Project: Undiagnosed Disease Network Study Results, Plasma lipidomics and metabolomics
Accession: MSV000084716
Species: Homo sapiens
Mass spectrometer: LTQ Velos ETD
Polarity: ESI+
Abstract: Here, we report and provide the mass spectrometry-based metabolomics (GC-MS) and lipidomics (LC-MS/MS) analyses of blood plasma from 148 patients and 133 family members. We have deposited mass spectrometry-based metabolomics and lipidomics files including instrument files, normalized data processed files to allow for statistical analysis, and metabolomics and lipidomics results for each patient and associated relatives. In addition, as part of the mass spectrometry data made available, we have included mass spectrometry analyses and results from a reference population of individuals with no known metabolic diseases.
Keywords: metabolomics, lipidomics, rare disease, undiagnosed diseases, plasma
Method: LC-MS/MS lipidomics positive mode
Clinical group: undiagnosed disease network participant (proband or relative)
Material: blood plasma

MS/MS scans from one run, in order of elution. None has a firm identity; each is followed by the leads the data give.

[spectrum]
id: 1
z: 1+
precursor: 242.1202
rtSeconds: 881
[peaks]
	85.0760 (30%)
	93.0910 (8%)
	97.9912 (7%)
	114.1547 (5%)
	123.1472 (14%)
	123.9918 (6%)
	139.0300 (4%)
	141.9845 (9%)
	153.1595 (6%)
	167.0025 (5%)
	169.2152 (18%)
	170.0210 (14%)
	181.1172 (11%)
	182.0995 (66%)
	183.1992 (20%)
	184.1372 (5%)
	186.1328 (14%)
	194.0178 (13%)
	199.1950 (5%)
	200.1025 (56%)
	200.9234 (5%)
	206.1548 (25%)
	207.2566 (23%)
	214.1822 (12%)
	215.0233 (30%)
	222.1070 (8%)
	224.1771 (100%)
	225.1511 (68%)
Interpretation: Tentative composition C12H20NO2S+. This scan alone may not settle the call. Some main peaks are unassigned, so the spectrum may be mixed.

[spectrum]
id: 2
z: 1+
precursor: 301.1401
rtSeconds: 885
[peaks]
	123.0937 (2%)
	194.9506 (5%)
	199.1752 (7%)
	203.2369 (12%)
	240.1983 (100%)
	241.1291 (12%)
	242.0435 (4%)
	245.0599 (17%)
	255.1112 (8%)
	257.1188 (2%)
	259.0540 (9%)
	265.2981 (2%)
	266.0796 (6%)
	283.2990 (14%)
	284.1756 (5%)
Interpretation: Tentative composition C16H22NaO4+. This scan alone may not settle the call.

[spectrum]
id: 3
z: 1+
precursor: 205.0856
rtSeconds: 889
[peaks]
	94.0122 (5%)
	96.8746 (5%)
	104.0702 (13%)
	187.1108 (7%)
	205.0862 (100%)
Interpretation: Tentative composition C12H13O3+.

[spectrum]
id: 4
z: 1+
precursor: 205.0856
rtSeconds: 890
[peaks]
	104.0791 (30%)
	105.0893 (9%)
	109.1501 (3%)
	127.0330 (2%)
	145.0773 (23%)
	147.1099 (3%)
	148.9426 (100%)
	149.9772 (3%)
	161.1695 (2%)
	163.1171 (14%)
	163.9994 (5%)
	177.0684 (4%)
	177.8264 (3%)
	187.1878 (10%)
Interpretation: Tentative composition C12H13O3+. This scan alone may not settle the call. Some main peaks are unassigned, so the spectrum may be mixed.

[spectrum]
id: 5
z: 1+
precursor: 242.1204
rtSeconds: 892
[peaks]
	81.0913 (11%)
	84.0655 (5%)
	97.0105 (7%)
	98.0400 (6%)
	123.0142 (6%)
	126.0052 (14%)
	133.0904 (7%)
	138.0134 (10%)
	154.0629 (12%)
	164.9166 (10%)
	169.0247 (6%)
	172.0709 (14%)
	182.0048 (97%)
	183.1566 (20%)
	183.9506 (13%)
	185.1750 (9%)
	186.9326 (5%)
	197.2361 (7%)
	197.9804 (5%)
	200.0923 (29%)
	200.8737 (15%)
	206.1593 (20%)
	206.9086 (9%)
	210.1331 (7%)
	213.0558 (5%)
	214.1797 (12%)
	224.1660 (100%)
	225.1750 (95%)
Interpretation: Tentative composition C12H20NO2S+. This scan alone may not settle the call. Some main peaks are unassigned, so the spectrum may be mixed.

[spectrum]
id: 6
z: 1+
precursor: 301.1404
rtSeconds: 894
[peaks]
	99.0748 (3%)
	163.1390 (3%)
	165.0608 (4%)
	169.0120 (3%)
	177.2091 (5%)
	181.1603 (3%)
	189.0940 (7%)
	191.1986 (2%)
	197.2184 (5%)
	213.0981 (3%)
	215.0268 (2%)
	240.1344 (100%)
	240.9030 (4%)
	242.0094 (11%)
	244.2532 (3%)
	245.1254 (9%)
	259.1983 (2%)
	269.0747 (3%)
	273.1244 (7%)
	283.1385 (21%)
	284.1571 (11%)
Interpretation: Tentative composition C16H22NaO4+.

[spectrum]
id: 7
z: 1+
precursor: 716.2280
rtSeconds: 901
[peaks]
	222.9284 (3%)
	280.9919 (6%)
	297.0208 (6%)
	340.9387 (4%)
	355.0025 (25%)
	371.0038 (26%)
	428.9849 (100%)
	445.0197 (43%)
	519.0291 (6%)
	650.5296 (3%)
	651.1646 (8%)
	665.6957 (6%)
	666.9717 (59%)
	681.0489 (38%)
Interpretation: Likely siloxane background ion. This scan alone may not settle the call.

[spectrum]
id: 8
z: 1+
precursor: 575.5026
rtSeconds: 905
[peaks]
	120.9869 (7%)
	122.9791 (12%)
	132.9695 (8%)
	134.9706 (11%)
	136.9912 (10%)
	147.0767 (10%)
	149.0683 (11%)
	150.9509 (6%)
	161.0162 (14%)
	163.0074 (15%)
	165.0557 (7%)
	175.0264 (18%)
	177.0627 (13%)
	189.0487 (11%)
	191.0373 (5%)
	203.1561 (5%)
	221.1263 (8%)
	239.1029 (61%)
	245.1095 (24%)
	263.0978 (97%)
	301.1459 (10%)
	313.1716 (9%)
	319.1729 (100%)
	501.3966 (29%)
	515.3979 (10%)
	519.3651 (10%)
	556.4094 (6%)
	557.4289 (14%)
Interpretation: Ion formula C37H67O4+; adduct and structure open. This scan alone may not settle the call. Some main peaks are unassigned, so the spectrum may be mixed.

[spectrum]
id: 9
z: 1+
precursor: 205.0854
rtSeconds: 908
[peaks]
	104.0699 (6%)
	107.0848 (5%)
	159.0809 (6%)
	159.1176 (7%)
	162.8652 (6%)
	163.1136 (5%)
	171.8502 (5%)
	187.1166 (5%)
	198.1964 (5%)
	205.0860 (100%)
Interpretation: Tentative composition C12H13O3+.

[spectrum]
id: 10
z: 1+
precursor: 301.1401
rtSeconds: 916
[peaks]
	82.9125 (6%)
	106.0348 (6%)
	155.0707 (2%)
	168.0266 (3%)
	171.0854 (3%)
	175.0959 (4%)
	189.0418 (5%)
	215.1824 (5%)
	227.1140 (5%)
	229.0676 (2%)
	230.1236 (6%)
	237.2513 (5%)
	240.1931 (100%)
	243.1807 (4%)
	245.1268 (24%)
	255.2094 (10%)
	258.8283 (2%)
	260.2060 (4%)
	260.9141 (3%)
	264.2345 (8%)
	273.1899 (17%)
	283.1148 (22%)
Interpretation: Ion formula C16H22NaO4+; adduct and structure open. This ion alone may not settle the call.

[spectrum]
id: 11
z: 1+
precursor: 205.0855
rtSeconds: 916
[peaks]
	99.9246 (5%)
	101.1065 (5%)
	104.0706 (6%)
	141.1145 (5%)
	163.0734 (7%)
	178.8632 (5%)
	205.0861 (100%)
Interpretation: Tentative composition C12H13O3+. This scan alone may not settle the call.

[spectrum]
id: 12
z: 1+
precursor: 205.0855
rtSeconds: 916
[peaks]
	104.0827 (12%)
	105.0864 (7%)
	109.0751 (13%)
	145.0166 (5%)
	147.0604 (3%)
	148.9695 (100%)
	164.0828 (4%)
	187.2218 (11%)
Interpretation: Tentative composition C12H13O3+. This scan alone may not settle the call. Some main peaks are unassigned, so the spectrum may be mixed.

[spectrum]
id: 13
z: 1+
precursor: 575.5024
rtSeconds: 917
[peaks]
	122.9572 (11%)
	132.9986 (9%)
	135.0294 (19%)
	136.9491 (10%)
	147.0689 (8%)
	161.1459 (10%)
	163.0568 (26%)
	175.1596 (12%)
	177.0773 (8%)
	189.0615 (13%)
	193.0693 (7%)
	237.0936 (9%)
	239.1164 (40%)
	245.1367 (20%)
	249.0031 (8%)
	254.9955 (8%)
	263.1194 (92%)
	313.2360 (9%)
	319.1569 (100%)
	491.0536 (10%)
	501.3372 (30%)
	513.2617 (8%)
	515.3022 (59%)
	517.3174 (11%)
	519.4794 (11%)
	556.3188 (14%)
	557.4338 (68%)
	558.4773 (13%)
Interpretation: Ion formula C37H67O4+; adduct and structure open. This scan alone may not settle the call. Some main peaks are unassigned, so the spectrum may be mixed.

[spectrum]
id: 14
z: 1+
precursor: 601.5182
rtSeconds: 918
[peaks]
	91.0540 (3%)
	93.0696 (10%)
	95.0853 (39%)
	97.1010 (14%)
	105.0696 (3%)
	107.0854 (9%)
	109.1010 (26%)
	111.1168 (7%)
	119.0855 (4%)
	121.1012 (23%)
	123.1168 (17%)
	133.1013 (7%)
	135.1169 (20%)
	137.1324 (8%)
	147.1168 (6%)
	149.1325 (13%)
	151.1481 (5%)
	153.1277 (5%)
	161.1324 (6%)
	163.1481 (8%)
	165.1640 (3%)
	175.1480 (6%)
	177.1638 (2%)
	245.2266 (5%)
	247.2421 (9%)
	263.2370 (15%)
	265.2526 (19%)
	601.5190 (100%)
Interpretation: Likely formula C39H70O5 ([M+H-H2O]+, ion C39H69O4+).
Peak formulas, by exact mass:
- 91.0540 C7H7+
- 93.0696 C7H9+
- 95.0853 C7H11+
- 97.1010 C7H13+
- 105.0696 C8H9+
- 107.0854 C8H11+
- 109.1010 C8H13+
- 111.1168 C8H15+
- 119.0855 C9H11+
- 121.1012 C9H13+
- 123.1168 C9H15+
- 133.1013 C10H13+
- 135.1169 C10H15+
- 137.1324 C10H17+
- 147.1168 C11H15+
- 149.1325 C11H17+
- 151.1481 C11H19+
- 153.1277 C10H17O+
- 161.1324 C12H17+
- 163.1481 C12H19+
- 165.1640 C12H21+
- 175.1480 C13H19+
- 177.1638 C13H21+
- 245.2266 C18H29+
- 247.2421 C18H31+
- 263.2370 C18H31O+
- 265.2526 C18H33O+
- 601.5190 precursor

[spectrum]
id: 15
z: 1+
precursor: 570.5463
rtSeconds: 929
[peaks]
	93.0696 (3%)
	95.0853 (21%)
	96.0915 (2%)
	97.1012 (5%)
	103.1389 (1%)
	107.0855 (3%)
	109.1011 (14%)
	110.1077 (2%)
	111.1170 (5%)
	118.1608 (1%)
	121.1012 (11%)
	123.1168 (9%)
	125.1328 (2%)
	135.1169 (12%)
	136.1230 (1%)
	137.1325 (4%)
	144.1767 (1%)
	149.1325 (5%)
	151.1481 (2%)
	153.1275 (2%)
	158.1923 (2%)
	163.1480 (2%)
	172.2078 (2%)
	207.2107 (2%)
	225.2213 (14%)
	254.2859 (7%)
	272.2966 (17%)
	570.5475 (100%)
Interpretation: Small ions: 163.1480 C12H19+, 153.1275 C10H17O+, 151.1481 C11H19+, 149.1325 C11H17+, 137.1325 C10H17+, 135.1169 C10H15+, 125.1328 C9H17+, 123.1168 C9H15+, 121.1012 C9H13+, 111.1170 C8H15+, 109.1011 C8H13+, 107.0855 C8H11+, 97.1012 C7H13+, 95.0853 C7H11+, 93.0696 C7H9+.

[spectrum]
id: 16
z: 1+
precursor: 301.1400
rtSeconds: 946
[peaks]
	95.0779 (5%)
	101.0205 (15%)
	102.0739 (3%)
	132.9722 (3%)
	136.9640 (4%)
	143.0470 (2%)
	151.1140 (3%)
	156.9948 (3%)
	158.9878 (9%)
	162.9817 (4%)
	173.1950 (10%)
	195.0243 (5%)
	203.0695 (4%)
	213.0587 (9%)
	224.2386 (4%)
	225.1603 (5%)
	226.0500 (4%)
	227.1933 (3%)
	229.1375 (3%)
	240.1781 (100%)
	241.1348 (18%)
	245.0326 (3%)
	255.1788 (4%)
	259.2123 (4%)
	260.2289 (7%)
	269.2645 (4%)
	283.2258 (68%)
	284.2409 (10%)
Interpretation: Tentative composition C16H22NaO4+.

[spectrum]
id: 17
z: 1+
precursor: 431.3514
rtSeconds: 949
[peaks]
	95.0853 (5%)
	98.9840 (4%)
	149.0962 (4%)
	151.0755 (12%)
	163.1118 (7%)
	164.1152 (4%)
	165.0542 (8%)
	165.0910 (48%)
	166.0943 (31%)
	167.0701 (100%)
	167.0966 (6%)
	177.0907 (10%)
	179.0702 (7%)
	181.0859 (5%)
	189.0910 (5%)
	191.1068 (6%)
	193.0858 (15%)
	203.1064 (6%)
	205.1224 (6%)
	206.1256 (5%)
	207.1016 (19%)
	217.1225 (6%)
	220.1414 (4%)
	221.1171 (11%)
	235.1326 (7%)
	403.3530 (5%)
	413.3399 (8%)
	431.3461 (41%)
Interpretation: Ion formula C28H47O3+; adduct and structure open. This scan alone may not settle the call.
Peak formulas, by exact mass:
- 95.0853 C7H11+
- 151.0755 C9H11O2+
- 163.1118 C11H15O+
- 165.0542 C9H9O3+
- 165.0910 C10H13O2+
- 167.0701 C9H11O3+
- 177.0907 C11H13O2+
- 179.0702 C10H11O3+
- 181.0859 C10H13O3+
- 189.0910 C12H13O2+
- 191.1068 C12H15O2+
- 193.0858 C11H13O3+
- 203.1064 C13H15O2+
- 205.1224 C13H17O2+
- 207.1016 C12H15O3+
- 217.1225 C14H17O2+
- 221.1171 C13H17O3+
- 235.1326 C14H19O3+ loss of C14H28
- 413.3399 C28H45O2+ loss of H2O
Structure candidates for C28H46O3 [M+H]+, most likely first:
- CC(=CCC1=C(O)C(C)=C(C)C(=O)C1=O)CCCC(C)CCCC(C)CCCC(C)C (21%)
- CC1=C(C)C2=C(CCC(C)(CCCC(C)CCCC(C)CCCC(C)C)O2)C(=O)C1=O (15%)
- other (64%)

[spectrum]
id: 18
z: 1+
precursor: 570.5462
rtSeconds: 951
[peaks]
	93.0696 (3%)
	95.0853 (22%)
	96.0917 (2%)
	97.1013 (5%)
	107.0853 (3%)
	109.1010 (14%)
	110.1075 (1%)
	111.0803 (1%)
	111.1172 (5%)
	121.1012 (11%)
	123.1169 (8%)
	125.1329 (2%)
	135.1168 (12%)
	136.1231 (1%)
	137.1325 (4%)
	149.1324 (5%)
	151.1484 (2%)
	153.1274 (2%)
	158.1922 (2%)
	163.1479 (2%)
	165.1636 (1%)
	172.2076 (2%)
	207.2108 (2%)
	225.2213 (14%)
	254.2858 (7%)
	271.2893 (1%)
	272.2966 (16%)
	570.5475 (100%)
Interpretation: Small ions: 163.1479 C12H19+, 153.1274 C10H17O+, 151.1484 C11H19+, 149.1324 C11H17+, 137.1325 C10H17+, 135.1168 C10H15+, 125.1329 C9H17+, 123.1169 C9H15+, 121.1012 C9H13+, 111.1172 C8H15+, 109.1010 C8H13+, 107.0853 C8H11+, 97.1013 C7H13+, 95.0853 C7H11+, 93.0696 C7H9+.

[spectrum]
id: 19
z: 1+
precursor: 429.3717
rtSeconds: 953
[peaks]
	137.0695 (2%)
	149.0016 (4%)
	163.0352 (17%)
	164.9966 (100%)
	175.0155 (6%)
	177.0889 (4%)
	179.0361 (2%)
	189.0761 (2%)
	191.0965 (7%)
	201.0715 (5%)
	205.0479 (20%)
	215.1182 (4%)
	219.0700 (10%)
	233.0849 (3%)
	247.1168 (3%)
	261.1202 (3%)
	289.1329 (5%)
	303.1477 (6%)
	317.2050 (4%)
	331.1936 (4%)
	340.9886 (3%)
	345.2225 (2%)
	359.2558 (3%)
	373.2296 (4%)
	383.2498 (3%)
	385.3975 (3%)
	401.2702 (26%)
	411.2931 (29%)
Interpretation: Ion formula C29H49O2+; adduct and structure open. This scan alone may not settle the call. Some main peaks are unassigned, so the spectrum may be mixed.
